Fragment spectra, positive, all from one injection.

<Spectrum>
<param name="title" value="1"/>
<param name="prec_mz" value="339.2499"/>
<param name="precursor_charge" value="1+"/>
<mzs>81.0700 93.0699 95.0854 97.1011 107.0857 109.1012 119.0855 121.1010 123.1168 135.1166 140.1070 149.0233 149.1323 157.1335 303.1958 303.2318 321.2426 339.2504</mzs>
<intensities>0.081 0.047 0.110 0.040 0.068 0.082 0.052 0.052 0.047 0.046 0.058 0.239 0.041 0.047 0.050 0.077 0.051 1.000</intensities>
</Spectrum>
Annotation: Likely formula C18H36O4 ([M+Na]+, ion C18H36NaO4+). This ion alone may not settle the call. Confidence 0.87. tR 10.9 min.

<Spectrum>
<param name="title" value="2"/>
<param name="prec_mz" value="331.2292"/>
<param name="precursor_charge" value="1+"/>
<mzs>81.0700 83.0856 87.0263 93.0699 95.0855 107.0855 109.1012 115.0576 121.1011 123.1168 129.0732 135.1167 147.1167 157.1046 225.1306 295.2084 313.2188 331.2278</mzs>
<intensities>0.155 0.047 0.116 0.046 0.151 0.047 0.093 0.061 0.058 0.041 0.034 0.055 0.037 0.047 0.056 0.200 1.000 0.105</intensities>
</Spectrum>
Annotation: Precursor loses H2O to 313.2188, 2 H2O to 295.2084. Likely formula C18H34O3S ([M+H]+, ion C18H35O3S+). Confidence 0.81. tR 10.9 min.
Candidates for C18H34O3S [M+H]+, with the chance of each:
  O=C(O)CCCCCCCC1CCC(CCCCCCO)S1 (in silico) (0.07)
  8-[3-[(2R)-2-hydroxyoctyl]thiiran-2-yl]octanoic acid, CCCCCCC(O)CC1SC1CCCCCCCC(=O)O (0.04)
  not listed (0.89)

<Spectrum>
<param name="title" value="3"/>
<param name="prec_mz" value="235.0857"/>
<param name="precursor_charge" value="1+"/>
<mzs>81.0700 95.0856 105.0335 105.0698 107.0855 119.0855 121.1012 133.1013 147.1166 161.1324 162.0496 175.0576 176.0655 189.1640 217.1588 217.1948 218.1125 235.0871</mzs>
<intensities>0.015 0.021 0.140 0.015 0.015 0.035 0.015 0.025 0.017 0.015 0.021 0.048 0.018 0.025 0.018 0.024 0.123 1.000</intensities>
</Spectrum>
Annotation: Small ions: 119.0855 C9H11+, 95.0856 C7H11+, 81.0700 C6H9+. tR 11.0 min.

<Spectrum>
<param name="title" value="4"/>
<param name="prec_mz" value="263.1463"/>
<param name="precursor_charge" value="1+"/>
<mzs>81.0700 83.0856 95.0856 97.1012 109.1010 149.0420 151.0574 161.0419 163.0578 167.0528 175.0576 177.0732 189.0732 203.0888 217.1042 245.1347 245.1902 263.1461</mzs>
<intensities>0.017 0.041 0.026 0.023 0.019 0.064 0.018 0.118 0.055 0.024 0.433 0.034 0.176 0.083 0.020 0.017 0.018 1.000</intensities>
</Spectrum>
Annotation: Likely formula C16H22OS ([M+H]+, ion C16H23OS+). Confidence 0.80. tR 11.0 min.
Candidates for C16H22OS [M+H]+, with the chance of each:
  CC1(C)CCCC2(C)c3ccccc3S(=O)CC12 (in silico) (0.11)
  not listed (0.89)

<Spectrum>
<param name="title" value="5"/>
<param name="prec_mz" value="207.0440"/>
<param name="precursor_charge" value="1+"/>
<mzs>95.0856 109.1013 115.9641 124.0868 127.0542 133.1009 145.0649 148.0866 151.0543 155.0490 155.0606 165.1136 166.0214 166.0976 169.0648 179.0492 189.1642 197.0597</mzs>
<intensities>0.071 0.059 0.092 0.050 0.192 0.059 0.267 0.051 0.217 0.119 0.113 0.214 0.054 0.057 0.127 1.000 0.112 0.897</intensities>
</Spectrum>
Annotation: Precursor loses CO to 179.0492. Likely formula C14H6O2 ([M+H]+, ion C14H7O2+). tR 11.1 min.

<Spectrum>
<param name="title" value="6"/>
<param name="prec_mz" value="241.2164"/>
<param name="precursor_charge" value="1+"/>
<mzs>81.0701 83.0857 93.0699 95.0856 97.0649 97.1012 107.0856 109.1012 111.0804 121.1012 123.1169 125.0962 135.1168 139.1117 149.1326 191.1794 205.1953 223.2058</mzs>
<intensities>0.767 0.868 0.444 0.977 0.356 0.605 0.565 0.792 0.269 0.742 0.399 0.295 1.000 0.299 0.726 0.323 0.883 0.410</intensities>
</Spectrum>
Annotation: Precursor loses H2O to 223.2058, 2 H2O to 205.1953. Composition C15H29O2+; not identified further. Confidence 1.00. tR 11.1 min.

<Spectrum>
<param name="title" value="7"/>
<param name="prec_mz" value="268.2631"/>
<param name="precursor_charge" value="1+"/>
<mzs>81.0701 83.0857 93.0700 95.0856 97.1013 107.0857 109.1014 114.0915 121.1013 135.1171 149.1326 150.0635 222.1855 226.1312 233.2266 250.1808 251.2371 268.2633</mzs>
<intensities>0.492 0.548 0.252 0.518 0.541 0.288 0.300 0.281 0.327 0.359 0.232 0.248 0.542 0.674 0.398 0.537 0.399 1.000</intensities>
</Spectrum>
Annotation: Precursor loses NH3 to 251.2371, H2O + NH3 to 233.2266. Ion formula probably C17H34NO+. Confidence 0.59. tR 11.1 min.

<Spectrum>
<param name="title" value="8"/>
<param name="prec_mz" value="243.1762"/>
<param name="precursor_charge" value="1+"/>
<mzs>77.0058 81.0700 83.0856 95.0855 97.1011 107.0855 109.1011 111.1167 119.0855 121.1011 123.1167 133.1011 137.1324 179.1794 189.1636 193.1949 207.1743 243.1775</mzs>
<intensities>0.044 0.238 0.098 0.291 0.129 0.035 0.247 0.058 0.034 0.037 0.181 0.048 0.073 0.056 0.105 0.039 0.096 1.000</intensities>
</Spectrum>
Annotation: Likely formula C14H26OS ([M+H]+, ion C14H27OS+). Confidence 0.76. tR 11.3 min.

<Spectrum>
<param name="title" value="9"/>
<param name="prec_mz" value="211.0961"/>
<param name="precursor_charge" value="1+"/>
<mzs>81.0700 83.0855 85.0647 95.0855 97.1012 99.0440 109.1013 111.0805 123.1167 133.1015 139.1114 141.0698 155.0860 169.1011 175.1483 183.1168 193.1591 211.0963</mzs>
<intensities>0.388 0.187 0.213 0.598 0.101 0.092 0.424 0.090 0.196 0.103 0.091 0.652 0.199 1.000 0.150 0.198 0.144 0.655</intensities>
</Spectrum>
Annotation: Ion formula probably C11H15O4+. The call may need more than this one scan. tR 11.3 min.

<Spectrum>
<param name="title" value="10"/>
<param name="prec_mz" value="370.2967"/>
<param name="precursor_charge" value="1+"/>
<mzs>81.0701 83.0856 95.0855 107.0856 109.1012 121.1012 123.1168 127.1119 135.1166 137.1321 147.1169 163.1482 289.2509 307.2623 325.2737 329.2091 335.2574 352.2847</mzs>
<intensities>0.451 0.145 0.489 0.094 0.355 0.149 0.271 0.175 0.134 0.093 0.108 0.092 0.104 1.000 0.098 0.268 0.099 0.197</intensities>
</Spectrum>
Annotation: Precursor loses H2O to 352.2847. Ion formula probably C21H40NO4+. Confidence 0.63. tR 11.3 min.

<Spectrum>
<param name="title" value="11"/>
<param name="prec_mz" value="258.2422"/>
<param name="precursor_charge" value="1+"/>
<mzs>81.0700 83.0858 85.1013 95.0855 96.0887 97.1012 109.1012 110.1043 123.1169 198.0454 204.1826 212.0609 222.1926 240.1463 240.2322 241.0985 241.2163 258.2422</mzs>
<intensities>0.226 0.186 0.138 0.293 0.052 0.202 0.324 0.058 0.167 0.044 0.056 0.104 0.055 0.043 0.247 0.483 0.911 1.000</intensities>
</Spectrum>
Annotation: Precursor loses NH3 to 241.2163, H2O to 240.2322. [M+H]+ of C15H31NO2; a weak lead is NAE 13:0, CCCCCCCCCCCCC(=O)NCCO or something close to it. Confidence 0.51. tR 11.3 min.
Candidates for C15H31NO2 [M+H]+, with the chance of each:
  NAE 13:0, CCCCCCCCCCCCC(=O)NCCO (0.40)
  2-aminoethyl tridecanoate, CCCCCCCCCCCCC(=O)OCCN (0.14)
  not listed (0.46)

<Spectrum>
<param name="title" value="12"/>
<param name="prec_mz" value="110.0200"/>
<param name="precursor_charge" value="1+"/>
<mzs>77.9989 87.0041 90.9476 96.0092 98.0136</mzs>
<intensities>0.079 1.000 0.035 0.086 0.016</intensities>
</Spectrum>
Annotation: Likely magnesium adduct ion: MgC2H4N3O+. A better scan would help confirm this. Confidence 0.90. tR 11.4 min.

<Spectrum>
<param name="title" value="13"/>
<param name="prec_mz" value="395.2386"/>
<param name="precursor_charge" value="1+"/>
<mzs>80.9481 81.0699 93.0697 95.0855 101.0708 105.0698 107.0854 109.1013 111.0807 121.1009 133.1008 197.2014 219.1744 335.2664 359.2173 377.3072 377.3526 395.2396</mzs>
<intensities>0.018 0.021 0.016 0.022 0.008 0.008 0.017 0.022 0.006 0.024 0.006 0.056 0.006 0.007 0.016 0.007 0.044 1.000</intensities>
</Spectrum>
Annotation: Precursor loses 2 H2O to 359.2173. Small ions: 121.1009 C9H13+, 109.1013 C8H13+, 95.0855 C7H11+. tR 11.4 min.

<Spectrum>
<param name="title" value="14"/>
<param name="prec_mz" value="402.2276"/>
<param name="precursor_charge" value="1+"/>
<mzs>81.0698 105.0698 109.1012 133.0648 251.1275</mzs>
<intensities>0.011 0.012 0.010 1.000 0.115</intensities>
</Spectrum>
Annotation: Tentative formulas, best first: C23H32NO5+ 0.78. The first would be C23H31NO5 as [M+H]+. tR 11.5 min.

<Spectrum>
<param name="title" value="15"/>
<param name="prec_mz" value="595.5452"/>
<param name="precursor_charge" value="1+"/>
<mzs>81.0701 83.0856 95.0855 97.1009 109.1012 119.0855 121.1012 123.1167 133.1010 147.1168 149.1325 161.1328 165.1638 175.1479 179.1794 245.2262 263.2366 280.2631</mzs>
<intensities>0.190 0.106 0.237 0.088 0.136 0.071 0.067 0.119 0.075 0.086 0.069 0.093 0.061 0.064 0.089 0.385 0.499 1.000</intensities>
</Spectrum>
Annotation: Ion formula probably C36H71N2O4+. Confidence 0.65. tR 11.6 min.
